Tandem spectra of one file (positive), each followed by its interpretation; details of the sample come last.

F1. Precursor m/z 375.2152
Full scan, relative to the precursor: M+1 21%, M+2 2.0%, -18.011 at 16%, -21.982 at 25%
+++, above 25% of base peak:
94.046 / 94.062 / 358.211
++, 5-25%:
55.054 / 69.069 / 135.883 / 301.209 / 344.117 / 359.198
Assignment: The ion is C20H32NaO5+. A better scan would help confirm this. Eluted at 683 s. Collision energy 32.

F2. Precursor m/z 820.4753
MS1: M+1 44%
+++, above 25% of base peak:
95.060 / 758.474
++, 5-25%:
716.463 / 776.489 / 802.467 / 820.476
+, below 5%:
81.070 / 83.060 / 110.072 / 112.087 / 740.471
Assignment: Ion formula probably C46H66N3O10+. Confidence 0.56. Eluted at 684 s. Collision energy 32.
Fragment ions: m/z 95.060 C5H7N2+; m/z 110.072 C5H8N3+; m/z 716.463 C43H62N3O6+ loss of C3H4O4; m/z 758.474 C45H64N3O7+ loss of CH2O3; m/z 802.467 C46H64N3O9+ loss of H2O; m/z 820.476 precursor

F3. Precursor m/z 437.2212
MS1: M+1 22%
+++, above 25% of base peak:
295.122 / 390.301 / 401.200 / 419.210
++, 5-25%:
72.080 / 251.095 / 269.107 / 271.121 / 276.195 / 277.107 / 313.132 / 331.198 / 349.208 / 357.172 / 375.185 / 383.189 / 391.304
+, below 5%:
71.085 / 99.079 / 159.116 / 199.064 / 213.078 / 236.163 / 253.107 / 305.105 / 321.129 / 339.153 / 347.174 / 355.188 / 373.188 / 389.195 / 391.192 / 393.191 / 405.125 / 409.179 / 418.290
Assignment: Losses from the precursor: H2O to 419.210, 2 H2O to 401.200, 3 H2O to 383.189. No confident formula. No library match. Eluted at 684 s. Collision energy 32.

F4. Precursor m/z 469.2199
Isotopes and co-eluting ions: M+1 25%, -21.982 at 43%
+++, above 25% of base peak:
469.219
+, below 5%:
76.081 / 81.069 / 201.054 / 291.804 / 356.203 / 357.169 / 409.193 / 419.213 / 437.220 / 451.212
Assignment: The ion is C25H34NaO7+. Eluted at 684 s. Collision energy 32.

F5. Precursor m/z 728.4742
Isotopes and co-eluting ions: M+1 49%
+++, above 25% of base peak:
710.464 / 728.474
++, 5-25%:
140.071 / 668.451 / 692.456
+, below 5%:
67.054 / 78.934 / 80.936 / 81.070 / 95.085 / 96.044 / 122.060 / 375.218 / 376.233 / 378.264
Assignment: Losses from the precursor: H2O to 710.464. Candidate ion formulas, none certain: C37H71NNaO9S+ (score 0.79, explains 87%). If right, neutral C37H71NO9S, [M+Na]+. If C37H71NNaO9S+: main product ions: 710.464 C37H69NNaO8S+, 668.451 C35H67NNaO7S+, 140.071 C7H10NO2+, 122.060 C7H8NO+, 81.070 C6H9+. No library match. Eluted at 685 s. Collision energy 32.

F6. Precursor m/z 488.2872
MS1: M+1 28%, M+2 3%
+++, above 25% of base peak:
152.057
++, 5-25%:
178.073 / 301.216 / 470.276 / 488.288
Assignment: Ion C25H38N5O5+, likely [M+H]+ of C25H37N5O5; structure open. Confidence 0.78. Eluted at 686 s. Collision energy 32.
Ranked candidates for C25H37N5O5 [M+H]+: CCCCCC(O)C=CC1C(O)CC(=O)C1CCCCCCC(=O)Nc1nc2[nH]cnc2c(=O)[nH]1 (in silico), p=21%; something else, p=79%
Fragment ions: m/z 152.057 C5H6N5O+; m/z 178.073 C7H8N5O+; m/z 301.216 C20H29O2+ loss of C5H9N5O3; m/z 470.276 C25H36N5O4+ loss of H2O; m/z 488.288 precursor

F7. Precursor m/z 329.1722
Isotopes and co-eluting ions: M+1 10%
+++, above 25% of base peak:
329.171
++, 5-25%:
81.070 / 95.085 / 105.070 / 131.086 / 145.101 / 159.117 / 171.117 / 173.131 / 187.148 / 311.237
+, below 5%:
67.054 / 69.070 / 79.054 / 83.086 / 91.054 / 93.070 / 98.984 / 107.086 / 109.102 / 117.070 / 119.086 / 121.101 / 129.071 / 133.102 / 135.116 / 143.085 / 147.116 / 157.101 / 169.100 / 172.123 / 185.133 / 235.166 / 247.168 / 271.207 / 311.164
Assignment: Ion formula probably C18H26NaO4+. Confidence 0.50. Eluted at 686 s. Collision energy 32.
Fragment ions: m/z 67.054 C5H7+; m/z 69.070 C5H9+; m/z 79.054 C6H7+; m/z 81.070 C6H9+; m/z 83.086 C6H11+; m/z 91.054 C7H7+; m/z 93.070 C7H9+; m/z 95.085 C7H11+; m/z 105.070 C8H9+; m/z 107.086 C8H11+; m/z 109.102 C8H13+; m/z 117.070 C9H9+; m/z 119.086 C9H11+; m/z 121.101 C9H13+; m/z 129.071 C10H9+; m/z 131.086 C10H11+ loss of C8H15NaO4; m/z 133.102 C10H13+ loss of C8H13NaO4; m/z 135.116 C10H15+ loss of C8H11NaO4; m/z 143.085 C11H11+ loss of C7H15NaO4; m/z 145.101 C11H13+ loss of C7H13NaO4; m/z 147.116 C11H15+ loss of C7H11NaO4; m/z 157.101 C12H13+ loss of C6H13NaO4; m/z 159.117 C12H15+ loss of C6H11NaO4; m/z 171.117 C13H15+ loss of C5H11NaO4; m/z 185.133 C14H17+ loss of C4H9NaO4; m/z 187.148 C14H19+ loss of C4H7NaO4; m/z 329.171 precursor

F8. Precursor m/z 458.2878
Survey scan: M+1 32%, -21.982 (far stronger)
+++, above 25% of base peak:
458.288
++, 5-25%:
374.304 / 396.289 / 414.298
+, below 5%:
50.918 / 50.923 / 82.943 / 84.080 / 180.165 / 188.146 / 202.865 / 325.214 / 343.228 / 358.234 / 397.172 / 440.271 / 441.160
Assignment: Ion C25H41NNaO5+, likely [M+Na]+ of C25H41NO5; structure open. Confidence 0.80. Eluted at 686 s. Collision energy 32.
Fragment ions: m/z 84.080 C5H10N+; m/z 325.214 C20H30NaO2+ loss of C5H11NO3; m/z 343.228 C22H31O3+ loss of C3H10NNaO2; m/z 374.304 C22H41NNaO2+ loss of C3O3; m/z 396.289 C24H39NNaO2+ loss of CH2O3; m/z 414.298 C24H41NNaO3+ loss of CO2; m/z 458.288 precursor

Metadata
Organism or sample type: Homo sapiens
MS platform: Thermo Q Exactive HF-X Orbitrap
Clinical group: low semen quality
Birth outcome: Not-live birth
Material: seminal plasma
Sample: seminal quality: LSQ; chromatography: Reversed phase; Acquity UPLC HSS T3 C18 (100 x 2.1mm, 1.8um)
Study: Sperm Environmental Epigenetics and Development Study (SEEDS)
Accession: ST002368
